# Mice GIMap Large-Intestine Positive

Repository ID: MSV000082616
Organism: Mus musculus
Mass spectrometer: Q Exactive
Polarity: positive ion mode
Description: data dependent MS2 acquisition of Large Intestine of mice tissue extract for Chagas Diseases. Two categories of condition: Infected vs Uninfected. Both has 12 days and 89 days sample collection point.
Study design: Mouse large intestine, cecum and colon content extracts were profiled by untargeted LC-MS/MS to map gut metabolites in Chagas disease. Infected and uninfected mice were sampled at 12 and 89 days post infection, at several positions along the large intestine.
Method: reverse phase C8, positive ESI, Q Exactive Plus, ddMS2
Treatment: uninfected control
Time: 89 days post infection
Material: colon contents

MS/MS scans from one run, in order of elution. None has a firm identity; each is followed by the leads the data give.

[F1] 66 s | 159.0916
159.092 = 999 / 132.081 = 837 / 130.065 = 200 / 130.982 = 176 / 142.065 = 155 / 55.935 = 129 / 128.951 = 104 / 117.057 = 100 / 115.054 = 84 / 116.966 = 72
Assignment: Mass differences fit NH3 to 142.065, HCN to 132.081. Composition C10H11N2+; not identified further. A better scan would help confirm this.
Ranked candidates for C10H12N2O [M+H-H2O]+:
  2-amino-1-(1H-indol-3-yl)ethanol, NCC(O)c1c[nH]c2ccccc12: 0.10
  none of these: 0.90

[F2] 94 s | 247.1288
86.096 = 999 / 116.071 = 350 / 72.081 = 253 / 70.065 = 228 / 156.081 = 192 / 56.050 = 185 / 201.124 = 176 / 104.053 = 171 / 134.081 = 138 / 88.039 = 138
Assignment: Mass differences fit CH2O2 to 201.124. [M+H]+ of C10H18N2O5; a weak lead is aspartylleucine, CC(C)CC(NC(=O)C(N)CC(=O)O)C(=O)O or something close to it.
Ranked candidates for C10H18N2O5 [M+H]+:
  Asp-Ile, CCC(C)C(NC(=O)C(N)CC(=O)O)C(=O)O: 0.10
  aspartylleucine, CC(C)CC(NC(=O)C(N)CC(=O)O)C(=O)O: 0.09
  Leu-Asp, CC(C)CC(N)C(=O)NC(CC(=O)O)C(=O)O: 0.04
  none of these: 0.77

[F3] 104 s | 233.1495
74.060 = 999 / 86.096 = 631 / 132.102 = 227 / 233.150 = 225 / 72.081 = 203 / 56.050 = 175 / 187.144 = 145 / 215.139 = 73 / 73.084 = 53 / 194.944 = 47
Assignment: Mass differences fit CH2O2 to 187.144. Likely formula C10H20N2O4 ([M+H]+, ion C10H21N2O4+).
Ranked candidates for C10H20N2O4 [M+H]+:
  Threonylleucine, CC(C)CC(NC(=O)C(N)C(C)O)C(=O)O: 0.30
  Thr-Ile, CCC(C)C(NC(=O)C(N)C(C)O)C(=O)O: 0.10
  none of these: 0.60

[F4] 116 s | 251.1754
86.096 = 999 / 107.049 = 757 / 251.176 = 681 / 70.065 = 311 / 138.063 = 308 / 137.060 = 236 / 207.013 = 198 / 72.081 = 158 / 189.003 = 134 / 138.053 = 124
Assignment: Tentative composition C14H23N2O2+.

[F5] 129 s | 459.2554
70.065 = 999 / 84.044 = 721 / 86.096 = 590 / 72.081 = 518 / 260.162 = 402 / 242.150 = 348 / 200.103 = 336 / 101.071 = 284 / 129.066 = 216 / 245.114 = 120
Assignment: Likely formula C19H34N6O7 ([M+H]+, ion C19H35N6O7+).

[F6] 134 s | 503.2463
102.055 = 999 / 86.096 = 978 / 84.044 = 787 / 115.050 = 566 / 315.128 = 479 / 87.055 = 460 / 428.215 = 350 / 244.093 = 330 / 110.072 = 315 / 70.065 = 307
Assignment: Mass differences fit C2H5NO2 to 428.215. Low-mass fragments fit 115.050 C4H7N2O2+, 110.072 C5H8N3+, 102.055 C4H8NO2+, 87.055 C3H7N2O+, 86.096 C5H12N+, 84.044 C4H6NO+, 70.065 C4H8N+. Often a marker: 110.072 (histidine immonium), 86.096 (leucine or isoleucine immonium), 84.044 (glutamate or glutamine fragment); isomers are possible. No confident formula. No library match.

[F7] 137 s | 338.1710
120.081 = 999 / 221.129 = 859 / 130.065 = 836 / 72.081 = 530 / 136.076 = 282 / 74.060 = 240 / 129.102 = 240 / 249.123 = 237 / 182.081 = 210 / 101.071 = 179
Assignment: Likely formula C16H23N3O5 ([M+H]+, ion C16H24N3O5+).

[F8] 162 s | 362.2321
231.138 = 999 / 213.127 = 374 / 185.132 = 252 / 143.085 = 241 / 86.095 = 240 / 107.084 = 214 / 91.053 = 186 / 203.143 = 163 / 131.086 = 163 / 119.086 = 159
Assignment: Likely formula C21H31NO4 ([M+H]+, ion C21H32NO4+).

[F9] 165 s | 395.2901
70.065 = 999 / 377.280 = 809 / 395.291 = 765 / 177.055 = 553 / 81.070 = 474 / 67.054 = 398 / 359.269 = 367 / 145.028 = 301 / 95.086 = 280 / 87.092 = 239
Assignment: Mass differences fit H2O to 377.280, 2 H2O to 359.269. Tentative composition C22H39N2O4+.

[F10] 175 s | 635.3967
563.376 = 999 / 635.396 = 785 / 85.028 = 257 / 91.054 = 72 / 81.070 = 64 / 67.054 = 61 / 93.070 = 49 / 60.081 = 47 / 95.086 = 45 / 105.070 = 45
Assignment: Likely formula C30H60O12 ([M+Na]+, ion C30H60NaO12+). This ion alone may not settle the call.

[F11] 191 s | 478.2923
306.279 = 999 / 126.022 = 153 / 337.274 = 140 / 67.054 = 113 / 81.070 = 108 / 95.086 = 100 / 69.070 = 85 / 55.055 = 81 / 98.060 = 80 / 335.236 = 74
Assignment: Mass differences fit C2H8NO4P to 337.274. [M+H]+ of C23H44NO7P; probably GP-NAE 18:2, CCCCCC=CCC=CCCCCCCCC(=O)NCCOP(=O)(O)OCC(O)CO or a near isomer.
Ranked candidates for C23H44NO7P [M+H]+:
  GP-NAE 18:2, CCCCCC=CCC=CCCCCCCCC(=O)NCCOP(=O)(O)OCC(O)CO: 0.70
  none of these: 0.30

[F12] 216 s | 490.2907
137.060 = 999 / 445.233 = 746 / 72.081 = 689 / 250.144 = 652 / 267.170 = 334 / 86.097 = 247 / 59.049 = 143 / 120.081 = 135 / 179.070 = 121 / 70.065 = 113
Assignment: Mass differences fit C2H7N to 445.233. Tentative composition C26H40N3O6+. The call may need more than this one scan.

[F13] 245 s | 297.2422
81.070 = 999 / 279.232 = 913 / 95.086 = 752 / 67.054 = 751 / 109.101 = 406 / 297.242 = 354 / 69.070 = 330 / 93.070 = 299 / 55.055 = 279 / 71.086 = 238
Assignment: Mass differences fit H2O to 279.232. A weak lead: FA 18:1;O2, C18H34O4, [M+H-H2O]+.

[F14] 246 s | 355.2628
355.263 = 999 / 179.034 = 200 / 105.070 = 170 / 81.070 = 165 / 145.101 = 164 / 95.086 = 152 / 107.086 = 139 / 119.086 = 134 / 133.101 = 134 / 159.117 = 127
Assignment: Composition C24H35O2+; not identified further.
Ranked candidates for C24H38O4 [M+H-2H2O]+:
  Apocholic acid, CC(CCC(=O)O)C1CCC2=C3CCC4CC(O)CCC4(C)C3CC(O)C21C: 0.24
  CC(CCC(=O)O)C1CCC2C3C(O)CC4CCC=CC4(C)C3CC(O)C12C: 0.11
  none of these: 0.65

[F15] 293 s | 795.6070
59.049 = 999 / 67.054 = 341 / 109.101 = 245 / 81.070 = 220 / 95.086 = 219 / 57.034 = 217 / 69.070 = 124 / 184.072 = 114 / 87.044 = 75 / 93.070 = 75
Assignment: Low-mass fragments fit 109.101 C8H13+, 95.086 C7H11+, 87.044 C4H7O2+, 81.070 C6H9+, 69.070 C5H9+, 67.054 C5H7+, 59.049 C3H7O+, 57.034 C3H5O+. No confident formula. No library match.

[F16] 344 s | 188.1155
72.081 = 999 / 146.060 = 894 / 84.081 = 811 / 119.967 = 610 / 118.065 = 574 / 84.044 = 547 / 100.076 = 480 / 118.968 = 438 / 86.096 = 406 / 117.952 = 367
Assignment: Low-mass fragments fit 86.096 C5H12N+, 84.081 C5H10N+, 72.081 C4H10N+. Often a marker: 86.096 (leucine or isoleucine immonium), 84.081 (lysine or pipecolate immonium); isomers are possible. No confident formula. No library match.

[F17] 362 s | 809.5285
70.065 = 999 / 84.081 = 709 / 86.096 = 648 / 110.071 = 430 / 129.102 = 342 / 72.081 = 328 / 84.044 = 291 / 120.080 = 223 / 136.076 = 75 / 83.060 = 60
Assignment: Low-mass fragments fit 129.102 C6H13N2O+, 120.080 C8H10N+, 110.071 C5H8N3+, 86.096 C5H12N+, 84.081 C5H10N+, 84.044 C4H6NO+, 72.081 C4H10N+, 70.065 C4H8N+. Often a marker: 120.080 (phenylalanine immonium), 110.071 (histidine immonium), 86.096 (leucine or isoleucine immonium); isomers are possible. No confident formula. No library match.

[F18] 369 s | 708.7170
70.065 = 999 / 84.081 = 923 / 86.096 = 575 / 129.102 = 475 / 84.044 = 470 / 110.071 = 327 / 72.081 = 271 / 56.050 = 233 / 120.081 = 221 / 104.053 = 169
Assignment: Low-mass fragments fit 129.102 C6H13N2O+, 110.071 C5H8N3+, 86.096 C5H12N+, 84.081 C5H10N+, 84.044 C4H6NO+, 72.081 C4H10N+, 70.065 C4H8N+, 56.050 C3H6N+. Often a marker: 110.071 (histidine immonium), 86.096 (leucine or isoleucine immonium), 84.081 (lysine or pipecolate immonium); isomers are possible. No confident formula. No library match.

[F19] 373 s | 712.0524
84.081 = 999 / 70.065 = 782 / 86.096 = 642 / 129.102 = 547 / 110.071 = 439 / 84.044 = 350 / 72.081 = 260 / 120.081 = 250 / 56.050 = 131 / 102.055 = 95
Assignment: Low-mass fragments fit 129.102 C6H13N2O+, 120.081 C8H10N+, 110.071 C5H8N3+, 86.096 C5H12N+, 84.081 C5H10N+, 84.044 C4H6NO+, 72.081 C4H10N+, 70.065 C4H8N+. Often a marker: 120.081 (phenylalanine immonium), 110.071 (histidine immonium), 86.096 (leucine or isoleucine immonium); isomers are possible. No confident formula. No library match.

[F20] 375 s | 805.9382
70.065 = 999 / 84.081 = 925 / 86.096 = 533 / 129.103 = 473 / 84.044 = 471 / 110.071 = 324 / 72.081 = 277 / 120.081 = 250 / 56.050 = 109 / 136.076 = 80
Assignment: Low-mass fragments fit 129.103 C6H13N2O+, 120.081 C8H10N+, 110.071 C5H8N3+, 86.096 C5H12N+, 84.081 C5H10N+, 84.044 C4H6NO+, 72.081 C4H10N+, 70.065 C4H8N+. Often a marker: 120.081 (phenylalanine immonium), 110.071 (histidine immonium), 86.096 (leucine or isoleucine immonium); isomers are possible. No confident formula. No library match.
